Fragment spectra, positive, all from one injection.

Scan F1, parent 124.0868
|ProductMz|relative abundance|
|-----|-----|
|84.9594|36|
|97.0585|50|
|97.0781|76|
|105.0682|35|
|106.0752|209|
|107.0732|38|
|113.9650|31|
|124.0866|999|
The ion is C6H10N3+. This scan alone may not settle the call. Retention 223 s.

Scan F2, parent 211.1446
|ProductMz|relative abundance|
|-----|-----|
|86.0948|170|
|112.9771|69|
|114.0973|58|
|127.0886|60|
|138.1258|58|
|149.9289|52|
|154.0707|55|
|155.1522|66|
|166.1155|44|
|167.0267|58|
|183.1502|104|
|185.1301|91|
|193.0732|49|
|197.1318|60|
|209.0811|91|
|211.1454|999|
Ion C11H19N2O2+, likely [M+H]+ of C11H18N2O2; structure open. Retention 238 s.

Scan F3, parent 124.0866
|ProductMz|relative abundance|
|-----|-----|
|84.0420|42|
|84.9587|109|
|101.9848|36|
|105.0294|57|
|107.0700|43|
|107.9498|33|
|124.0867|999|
Best ion formula, uncertain: C6H10N3+. This scan alone may not settle the call. Retention 221 s.

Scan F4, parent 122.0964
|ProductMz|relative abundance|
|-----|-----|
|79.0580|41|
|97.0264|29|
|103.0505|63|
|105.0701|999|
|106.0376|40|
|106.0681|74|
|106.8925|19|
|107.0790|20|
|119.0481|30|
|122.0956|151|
The ion is C8H12N+. Likely class: Benzene and substituted derivatives. This scan alone may not settle the call. Retention 227 s.
Peak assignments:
m/z 105.0701 C8H9+
m/z 122.0956 precursor

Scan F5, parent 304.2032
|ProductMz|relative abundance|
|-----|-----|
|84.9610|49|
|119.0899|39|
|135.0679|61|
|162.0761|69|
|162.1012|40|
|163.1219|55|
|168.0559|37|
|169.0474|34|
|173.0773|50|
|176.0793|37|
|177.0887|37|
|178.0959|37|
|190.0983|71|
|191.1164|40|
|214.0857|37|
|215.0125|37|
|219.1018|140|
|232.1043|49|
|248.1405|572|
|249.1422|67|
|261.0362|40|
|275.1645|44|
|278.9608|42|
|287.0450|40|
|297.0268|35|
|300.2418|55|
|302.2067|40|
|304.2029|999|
Best ion formula, uncertain: C17H26N3O2+. Retention 218 s.
Peak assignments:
m/z 135.0679 C8H9NO+•
m/z 163.1219 C10H15N2+
m/z 191.1164 C11H15N2O+
m/z 248.1405 C13H18N3O2+
m/z 304.2029 precursor

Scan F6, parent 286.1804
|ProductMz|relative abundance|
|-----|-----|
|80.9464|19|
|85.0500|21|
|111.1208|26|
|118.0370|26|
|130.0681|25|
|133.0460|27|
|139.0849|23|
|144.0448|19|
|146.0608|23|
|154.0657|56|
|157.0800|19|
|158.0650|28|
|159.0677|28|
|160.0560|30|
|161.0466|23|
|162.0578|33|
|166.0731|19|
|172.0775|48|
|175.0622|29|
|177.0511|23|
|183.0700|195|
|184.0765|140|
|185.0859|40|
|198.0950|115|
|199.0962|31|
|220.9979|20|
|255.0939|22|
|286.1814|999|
No annotation. Retention 242 s.

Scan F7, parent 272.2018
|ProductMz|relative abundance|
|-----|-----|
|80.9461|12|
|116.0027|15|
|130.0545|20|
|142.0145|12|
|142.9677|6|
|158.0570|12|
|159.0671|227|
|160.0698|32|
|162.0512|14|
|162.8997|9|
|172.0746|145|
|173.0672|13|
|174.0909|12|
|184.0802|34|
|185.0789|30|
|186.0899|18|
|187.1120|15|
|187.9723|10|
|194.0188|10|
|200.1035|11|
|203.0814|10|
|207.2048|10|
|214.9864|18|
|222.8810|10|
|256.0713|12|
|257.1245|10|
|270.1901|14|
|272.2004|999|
Formula candidates: C18H26NO+ (score 0.63, explains 35%). The first would be C18H25NO as [M+H]+. Under C18H26NO+: fragment formulas: 187.1120 C13H15O+, 174.0909 C11H12NO+, 172.0746 C11H10NO+. Retention 253 s.

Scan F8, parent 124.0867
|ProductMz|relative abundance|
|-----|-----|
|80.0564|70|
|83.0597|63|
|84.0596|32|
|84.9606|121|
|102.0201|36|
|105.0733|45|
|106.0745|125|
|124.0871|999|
Best ion formula, uncertain: C6H10N3+. This scan alone may not settle the call. Retention 222 s.

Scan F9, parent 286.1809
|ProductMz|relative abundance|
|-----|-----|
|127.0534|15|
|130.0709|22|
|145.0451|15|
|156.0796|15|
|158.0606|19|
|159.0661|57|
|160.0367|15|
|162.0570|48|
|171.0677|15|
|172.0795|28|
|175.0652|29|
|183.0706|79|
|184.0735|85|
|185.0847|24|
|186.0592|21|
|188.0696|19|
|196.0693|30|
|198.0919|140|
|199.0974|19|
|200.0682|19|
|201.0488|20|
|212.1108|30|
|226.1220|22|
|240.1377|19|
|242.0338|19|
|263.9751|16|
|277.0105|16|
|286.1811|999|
Losses from the precursor: C2H6O to 240.1377. By mass alone: 127.0534 C10H7+. Retention 241 s.

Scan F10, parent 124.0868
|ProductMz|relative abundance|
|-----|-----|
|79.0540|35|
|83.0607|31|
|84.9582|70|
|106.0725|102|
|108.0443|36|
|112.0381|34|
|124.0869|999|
The ion is C6H10N3+. This scan alone may not settle the call. Retention 222 s.

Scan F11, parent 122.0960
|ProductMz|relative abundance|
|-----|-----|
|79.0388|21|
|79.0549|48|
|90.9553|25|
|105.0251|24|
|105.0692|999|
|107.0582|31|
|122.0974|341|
Best ion formula, uncertain: C8H12N+. Retention 252 s.
Peak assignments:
m/z 79.0549 C6H7+
m/z 105.0692 C8H9+
m/z 122.0974 precursor

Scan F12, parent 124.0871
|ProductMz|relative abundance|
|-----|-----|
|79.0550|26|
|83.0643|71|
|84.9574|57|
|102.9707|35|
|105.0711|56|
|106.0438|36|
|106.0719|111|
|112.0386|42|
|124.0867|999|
The ion is C6H10N3+. This scan alone may not settle the call. Retention 254 s.

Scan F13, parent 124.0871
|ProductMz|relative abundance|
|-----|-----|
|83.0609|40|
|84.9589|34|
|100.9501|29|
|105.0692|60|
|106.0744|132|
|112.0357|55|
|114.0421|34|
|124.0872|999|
Best ion formula, uncertain: C6H10N3+. This scan alone may not settle the call. Retention 220 s.

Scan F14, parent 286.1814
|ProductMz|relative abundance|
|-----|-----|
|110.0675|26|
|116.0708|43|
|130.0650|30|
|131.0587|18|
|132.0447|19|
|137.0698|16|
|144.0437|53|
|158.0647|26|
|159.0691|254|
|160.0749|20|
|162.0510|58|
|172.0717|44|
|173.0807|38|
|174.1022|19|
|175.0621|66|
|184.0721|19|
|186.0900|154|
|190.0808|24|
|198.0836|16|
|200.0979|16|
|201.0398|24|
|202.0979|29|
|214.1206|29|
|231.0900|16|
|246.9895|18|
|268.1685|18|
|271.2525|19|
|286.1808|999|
Ion C18H24NO2+, likely [M+H]+ of C18H23NO2; structure open. Retention 231 s.

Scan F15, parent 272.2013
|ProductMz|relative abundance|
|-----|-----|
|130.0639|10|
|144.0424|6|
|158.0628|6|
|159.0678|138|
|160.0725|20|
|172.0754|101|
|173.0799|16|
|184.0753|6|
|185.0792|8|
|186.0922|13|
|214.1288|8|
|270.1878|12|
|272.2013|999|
Tentatively 2-Nonylquinolin-4(1h)-One, CCCCCCCCCc1cc(=O)c2ccccc2[nH]1 (C18H25NO, [M+H]+). Likely class: Quinolines and derivatives. Retention 252 s.
Ranked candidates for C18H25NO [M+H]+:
64% 2-Nonylquinolin-4(1h)-One, CCCCCCCCCc1cc(=O)c2ccccc2[nH]1
4% 3-methyl-2-octyl-1H-quinolin-4-one, CCCCCCCCc1[nH]c2ccccc2c(=O)c1C
32% something else
Peak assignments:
m/z 130.0639 C9H8N+
m/z 159.0678 C10H9NO+•
m/z 172.0754 C11H10NO+
m/z 186.0922 C12H12NO+
m/z 272.2013 precursor

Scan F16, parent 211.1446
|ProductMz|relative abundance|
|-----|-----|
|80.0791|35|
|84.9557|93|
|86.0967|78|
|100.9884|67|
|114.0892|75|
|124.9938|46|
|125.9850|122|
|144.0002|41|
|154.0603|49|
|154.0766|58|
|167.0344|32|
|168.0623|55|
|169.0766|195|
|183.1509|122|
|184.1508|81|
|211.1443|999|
The ion is C11H19N2O2+. Retention 236 s.

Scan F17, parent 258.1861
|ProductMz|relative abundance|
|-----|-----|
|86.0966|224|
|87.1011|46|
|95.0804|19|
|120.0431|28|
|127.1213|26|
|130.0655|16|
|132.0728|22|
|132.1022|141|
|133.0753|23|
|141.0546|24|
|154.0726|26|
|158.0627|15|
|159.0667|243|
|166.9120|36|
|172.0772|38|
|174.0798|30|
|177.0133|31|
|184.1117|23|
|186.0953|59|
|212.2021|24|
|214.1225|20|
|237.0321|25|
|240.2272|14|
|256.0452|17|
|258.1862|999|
Ion C17H24NO+, likely [M+H]+ of C17H23NO; structure open. Retention 230 s.

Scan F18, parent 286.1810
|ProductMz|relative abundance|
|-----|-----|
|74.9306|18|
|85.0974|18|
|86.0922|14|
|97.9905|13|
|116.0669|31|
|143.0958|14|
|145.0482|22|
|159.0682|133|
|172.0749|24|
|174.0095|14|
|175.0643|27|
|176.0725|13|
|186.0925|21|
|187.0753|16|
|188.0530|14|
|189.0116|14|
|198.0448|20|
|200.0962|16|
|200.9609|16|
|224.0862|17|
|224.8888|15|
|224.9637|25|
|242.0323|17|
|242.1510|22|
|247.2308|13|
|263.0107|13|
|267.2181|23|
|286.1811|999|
Ion C18H24NO2+, likely [M+H]+ of C18H23NO2; structure open. Retention 232 s.

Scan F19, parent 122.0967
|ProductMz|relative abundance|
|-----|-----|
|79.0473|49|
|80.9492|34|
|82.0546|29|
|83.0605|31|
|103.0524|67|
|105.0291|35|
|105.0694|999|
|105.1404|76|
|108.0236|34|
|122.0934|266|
The ion is C8H12N+. This scan alone may not settle the call. Retention 252 s.
Peak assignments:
m/z 105.0694 C8H9+

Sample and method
Source: Escherichia coli
Instrument: maXis 4G
Preparation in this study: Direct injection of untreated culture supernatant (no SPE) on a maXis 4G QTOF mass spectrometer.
Method: direct injection, maXis 4G
Material: culture supernatant
Extract: untreated, no SPE
Setting: American Gut bloom isolates
Title: AMG Bloom Attack untreated supernatant
